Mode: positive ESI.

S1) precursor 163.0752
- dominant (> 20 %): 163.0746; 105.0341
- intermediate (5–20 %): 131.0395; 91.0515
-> Likely formula C10H10O2 ([M+H]+, ion C10H11O2+). A better scan would help confirm this. Observed at 4.1 min.
Ranked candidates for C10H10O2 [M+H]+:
- Benzoylacetone, CC(=O)CC(=O)c1ccccc1, p=28%
- Allyl benzoate, C=CCOC(=O)c1ccccc1, p=15%
- 1-(7-methoxycyclohepta-1,3,4,6-tetraen-1-yl)ethanone, COC1=CC=C=CC=C1C(C)=O, p=8%
- something else, p=49%
Peak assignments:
- 163.0746 = C10H11O2+ (precursor)
- 105.0341 = C7H5O+

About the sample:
Organism or sample type: Homo sapiens
Acquired on: maXis
Method: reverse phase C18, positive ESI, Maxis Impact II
Material: skin swab, armpit
Clinical group: healthy
Time: Week 12
Title: Lululemon clothes study
Repository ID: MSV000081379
